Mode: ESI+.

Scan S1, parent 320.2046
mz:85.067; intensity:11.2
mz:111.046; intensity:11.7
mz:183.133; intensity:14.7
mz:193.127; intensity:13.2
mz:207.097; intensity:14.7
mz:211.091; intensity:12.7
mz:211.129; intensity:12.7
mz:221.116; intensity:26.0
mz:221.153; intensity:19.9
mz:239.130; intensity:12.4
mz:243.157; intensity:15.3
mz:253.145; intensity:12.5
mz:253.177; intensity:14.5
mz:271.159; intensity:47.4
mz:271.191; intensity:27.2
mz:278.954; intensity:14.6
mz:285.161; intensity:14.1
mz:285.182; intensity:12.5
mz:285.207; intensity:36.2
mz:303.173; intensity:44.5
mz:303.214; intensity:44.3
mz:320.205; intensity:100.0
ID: No confident formula. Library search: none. Observed at 33 s.

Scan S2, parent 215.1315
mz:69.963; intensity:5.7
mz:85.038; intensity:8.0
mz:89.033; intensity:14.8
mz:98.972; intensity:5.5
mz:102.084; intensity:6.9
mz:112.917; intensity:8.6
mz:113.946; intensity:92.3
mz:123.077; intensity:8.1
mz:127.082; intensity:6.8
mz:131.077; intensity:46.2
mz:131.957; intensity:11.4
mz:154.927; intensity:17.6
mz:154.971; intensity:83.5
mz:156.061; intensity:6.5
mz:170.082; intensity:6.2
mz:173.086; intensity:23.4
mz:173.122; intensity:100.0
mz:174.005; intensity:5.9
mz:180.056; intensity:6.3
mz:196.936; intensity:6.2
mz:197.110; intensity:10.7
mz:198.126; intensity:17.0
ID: Neutral losses: C2H2O to 173.122. No confident formula. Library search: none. Observed at 16 s.

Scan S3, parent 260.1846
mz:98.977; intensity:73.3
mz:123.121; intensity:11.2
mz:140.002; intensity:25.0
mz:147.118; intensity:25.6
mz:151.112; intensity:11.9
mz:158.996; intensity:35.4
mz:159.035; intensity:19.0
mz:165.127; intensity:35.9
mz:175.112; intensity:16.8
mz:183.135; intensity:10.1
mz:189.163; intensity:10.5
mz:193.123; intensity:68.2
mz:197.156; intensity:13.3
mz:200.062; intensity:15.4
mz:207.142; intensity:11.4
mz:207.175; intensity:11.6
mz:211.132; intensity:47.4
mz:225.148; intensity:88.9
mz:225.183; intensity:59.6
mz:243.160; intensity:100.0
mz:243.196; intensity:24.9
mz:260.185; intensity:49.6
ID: Best ion formula, uncertain: C13H26NO4+. (p = 0.69). Observed at 32 s.
Peak formulas, by exact mass: 151.112 = C10H15O+ | 165.127 = C11H17O+ | 175.112 = C12H15O+ | 193.123 = C12H17O2+ | 211.132 = C12H19O3+ | 225.148 = C13H21O3+ | 243.160 = C13H23O4+ | 260.185 = C13H26NO4+ precursor

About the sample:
Run details: method: positive mode QTOF lipidomics; run type: pooled QC
Data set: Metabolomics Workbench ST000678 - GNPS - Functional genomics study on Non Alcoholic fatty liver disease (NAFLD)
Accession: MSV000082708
